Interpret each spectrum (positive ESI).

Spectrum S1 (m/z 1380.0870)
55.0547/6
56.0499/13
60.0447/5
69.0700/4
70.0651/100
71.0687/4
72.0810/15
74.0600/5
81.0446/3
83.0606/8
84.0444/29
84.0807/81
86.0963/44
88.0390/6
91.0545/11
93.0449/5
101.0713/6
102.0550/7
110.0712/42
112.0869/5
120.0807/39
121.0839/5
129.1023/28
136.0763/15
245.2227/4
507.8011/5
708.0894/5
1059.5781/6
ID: Fragments with one fitting formula: 129.1023 C6H13N2O+, 120.0807 C8H10N+, 112.0869 C5H10N3+, 110.0712 C5H8N3+, 102.0550 C4H8NO2+, 101.0713 C4H9N2O+, 91.0545 C7H7+, 88.0390 C3H6NO2+, 86.0963 C5H12N+, 84.0807 C5H10N+, 84.0444 C4H6NO+, 83.0606 C4H7N2+, 72.0810 C4H10N+, 70.0651 C4H8N+, 60.0447 C2H6NO+, 56.0499 C3H6N+, 55.0547 C4H7+. Often a marker: 120.0807 (phenylalanine immonium), 110.0712 (histidine immonium), 86.0963 (leucine or isoleucine immonium); isomers are possible. Formula: undetermined. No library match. Eluted at 4.9 min.

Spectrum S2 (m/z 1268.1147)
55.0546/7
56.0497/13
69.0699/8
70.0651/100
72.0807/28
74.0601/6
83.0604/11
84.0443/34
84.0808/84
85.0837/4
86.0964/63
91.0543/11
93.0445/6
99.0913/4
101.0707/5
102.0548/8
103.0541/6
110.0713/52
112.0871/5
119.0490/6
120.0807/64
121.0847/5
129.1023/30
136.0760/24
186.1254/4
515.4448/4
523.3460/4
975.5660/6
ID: Fragments with one fitting formula: 136.0760 C8H10NO+, 129.1023 C6H13N2O+, 120.0807 C8H10N+, 112.0871 C5H10N3+, 110.0713 C5H8N3+, 103.0541 C8H7+, 102.0548 C4H8NO2+, 101.0707 C4H9N2O+, 93.0445 C5H5N2+, 91.0543 C7H7+, 86.0964 C5H12N+, 84.0808 C5H10N+, 84.0443 C4H6NO+, 83.0604 C4H7N2+, 74.0601 C3H8NO+, 72.0807 C4H10N+, 70.0651 C4H8N+, 69.0699 C5H9+, 56.0497 C3H6N+, 55.0546 C4H7+. Often a marker: 136.0760 (tyrosine immonium), 120.0807 (phenylalanine immonium), 110.0713 (histidine immonium); isomers are possible. Formula: undetermined. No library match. Eluted at 4.9 min.

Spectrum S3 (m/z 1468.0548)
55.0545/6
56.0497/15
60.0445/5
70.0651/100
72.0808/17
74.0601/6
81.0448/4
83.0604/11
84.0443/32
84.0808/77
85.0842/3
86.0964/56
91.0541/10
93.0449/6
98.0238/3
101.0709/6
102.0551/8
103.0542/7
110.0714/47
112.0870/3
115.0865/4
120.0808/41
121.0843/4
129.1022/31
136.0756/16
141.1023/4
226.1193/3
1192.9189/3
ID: Fragments with one fitting formula: 136.0756 C8H10NO+, 129.1022 C6H13N2O+, 120.0808 C8H10N+, 110.0714 C5H8N3+, 103.0542 C8H7+, 102.0551 C4H8NO2+, 101.0709 C4H9N2O+, 93.0449 C5H5N2+, 91.0541 C7H7+, 86.0964 C5H12N+, 84.0808 C5H10N+, 84.0443 C4H6NO+, 83.0604 C4H7N2+, 74.0601 C3H8NO+, 72.0808 C4H10N+, 70.0651 C4H8N+, 56.0497 C3H6N+, 55.0545 C4H7+. Often a marker: 136.0756 (tyrosine immonium), 120.0808 (phenylalanine immonium), 110.0714 (histidine immonium); isomers are possible. Formula: undetermined. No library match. Eluted at 4.9 min.

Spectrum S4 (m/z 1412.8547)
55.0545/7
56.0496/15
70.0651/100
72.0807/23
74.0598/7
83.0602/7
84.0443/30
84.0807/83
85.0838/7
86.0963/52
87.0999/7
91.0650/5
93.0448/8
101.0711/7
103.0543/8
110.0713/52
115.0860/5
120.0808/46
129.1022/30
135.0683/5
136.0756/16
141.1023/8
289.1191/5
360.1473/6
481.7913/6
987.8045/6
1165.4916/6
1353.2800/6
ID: Fragments with one fitting formula: 141.1023 C7H13N2O+, 136.0756 C8H10NO+, 129.1022 C6H13N2O+, 120.0808 C8H10N+, 115.0860 C5H11N2O+, 110.0713 C5H8N3+, 103.0543 C8H7+, 101.0711 C4H9N2O+, 93.0448 C5H5N2+, 86.0963 C5H12N+, 84.0807 C5H10N+, 84.0443 C4H6NO+, 83.0602 C4H7N2+, 74.0598 C3H8NO+, 72.0807 C4H10N+, 70.0651 C4H8N+, 56.0496 C3H6N+, 55.0545 C4H7+. Often a marker: 136.0756 (tyrosine immonium), 120.0808 (phenylalanine immonium), 110.0713 (histidine immonium); isomers are possible. Formula: undetermined. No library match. Eluted at 5.1 min.

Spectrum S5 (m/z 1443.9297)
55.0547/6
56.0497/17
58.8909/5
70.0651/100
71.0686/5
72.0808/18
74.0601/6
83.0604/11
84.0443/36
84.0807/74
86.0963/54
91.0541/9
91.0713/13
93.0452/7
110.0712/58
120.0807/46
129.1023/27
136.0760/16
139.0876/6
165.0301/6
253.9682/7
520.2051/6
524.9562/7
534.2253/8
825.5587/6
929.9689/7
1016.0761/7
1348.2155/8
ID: Fragments with one fitting formula: 136.0760 C8H10NO+, 129.1023 C6H13N2O+, 120.0807 C8H10N+, 110.0712 C5H8N3+, 93.0452 C5H5N2+, 91.0541 C7H7+, 86.0963 C5H12N+, 84.0807 C5H10N+, 84.0443 C4H6NO+, 83.0604 C4H7N2+, 74.0601 C3H8NO+, 72.0808 C4H10N+, 70.0651 C4H8N+, 56.0497 C3H6N+, 55.0547 C4H7+. Often a marker: 136.0760 (tyrosine immonium), 120.0807 (phenylalanine immonium), 110.0712 (histidine immonium); isomers are possible. Formula: undetermined. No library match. Eluted at 5.1 min.

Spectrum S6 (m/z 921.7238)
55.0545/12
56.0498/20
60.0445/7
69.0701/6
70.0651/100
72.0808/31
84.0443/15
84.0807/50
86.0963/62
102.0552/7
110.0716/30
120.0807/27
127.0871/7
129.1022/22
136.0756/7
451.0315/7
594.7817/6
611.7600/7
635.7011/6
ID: Fragments with one fitting formula: 136.0756 C8H10NO+, 129.1022 C6H13N2O+, 127.0871 C6H11N2O+, 120.0807 C8H10N+, 110.0716 C5H8N3+, 102.0552 C4H8NO2+, 86.0963 C5H12N+, 84.0807 C5H10N+, 84.0443 C4H6NO+, 72.0808 C4H10N+, 70.0651 C4H8N+, 69.0701 C5H9+, 60.0445 C2H6NO+, 56.0498 C3H6N+, 55.0545 C4H7+. Often a marker: 120.0807 (phenylalanine immonium), 110.0716 (histidine immonium), 86.0963 (leucine or isoleucine immonium); isomers are possible. Formula: undetermined. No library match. Eluted at 5.2 min.

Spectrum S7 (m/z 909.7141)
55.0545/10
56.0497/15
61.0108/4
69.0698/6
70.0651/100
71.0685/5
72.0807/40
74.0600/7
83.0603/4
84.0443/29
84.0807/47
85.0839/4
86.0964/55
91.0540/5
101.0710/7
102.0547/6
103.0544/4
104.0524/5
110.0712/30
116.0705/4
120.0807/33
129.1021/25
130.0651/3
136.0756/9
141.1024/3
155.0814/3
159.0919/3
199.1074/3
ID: Fragments with one fitting formula: 136.0756 C8H10NO+, 129.1021 C6H13N2O+, 120.0807 C8H10N+, 110.0712 C5H8N3+, 102.0547 C4H8NO2+, 101.0710 C4H9N2O+, 86.0964 C5H12N+, 84.0807 C5H10N+, 84.0443 C4H6NO+, 74.0600 C3H8NO+, 72.0807 C4H10N+, 70.0651 C4H8N+, 69.0698 C5H9+, 56.0497 C3H6N+, 55.0545 C4H7+. Often a marker: 120.0807 (phenylalanine immonium), 110.0712 (histidine immonium), 86.0964 (leucine or isoleucine immonium); isomers are possible. Formula: undetermined. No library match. Eluted at 5.3 min.

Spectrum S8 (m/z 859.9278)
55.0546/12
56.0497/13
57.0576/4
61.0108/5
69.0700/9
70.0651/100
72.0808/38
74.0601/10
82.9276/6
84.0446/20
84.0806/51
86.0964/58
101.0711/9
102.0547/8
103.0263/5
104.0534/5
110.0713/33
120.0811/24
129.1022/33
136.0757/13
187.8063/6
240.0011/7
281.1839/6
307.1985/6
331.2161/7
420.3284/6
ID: Fragments with one fitting formula: 136.0757 C8H10NO+, 129.1022 C6H13N2O+, 120.0811 C8H10N+, 110.0713 C5H8N3+, 102.0547 C4H8NO2+, 101.0711 C4H9N2O+, 86.0964 C5H12N+, 84.0806 C5H10N+, 84.0446 C4H6NO+, 74.0601 C3H8NO+, 72.0808 C4H10N+, 70.0651 C4H8N+, 69.0700 C5H9+, 56.0497 C3H6N+, 55.0546 C4H7+. Often a marker: 120.0811 (phenylalanine immonium), 110.0713 (histidine immonium), 86.0964 (leucine or isoleucine immonium); isomers are possible. Formula: undetermined. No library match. Eluted at 5.3 min.

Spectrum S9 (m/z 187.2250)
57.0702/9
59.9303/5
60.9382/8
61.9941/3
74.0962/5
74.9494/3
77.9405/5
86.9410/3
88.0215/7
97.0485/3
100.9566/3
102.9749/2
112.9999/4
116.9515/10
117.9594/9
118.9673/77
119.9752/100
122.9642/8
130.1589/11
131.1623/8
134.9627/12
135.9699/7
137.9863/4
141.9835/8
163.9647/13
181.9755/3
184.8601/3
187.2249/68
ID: Ion formula probably C12H28N+. What was isolated is the M+1 isotope of that ion. Eluted at 8.4 min.

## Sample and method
Organism: Mus musculus
Acquired on: Q Exactive
Study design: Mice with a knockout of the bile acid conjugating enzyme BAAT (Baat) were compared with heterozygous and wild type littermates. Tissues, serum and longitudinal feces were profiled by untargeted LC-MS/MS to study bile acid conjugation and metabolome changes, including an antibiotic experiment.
Extract: 70% methanol
Material: gallbladder
Title: BAAT knockout mouse metabolome
MassIVE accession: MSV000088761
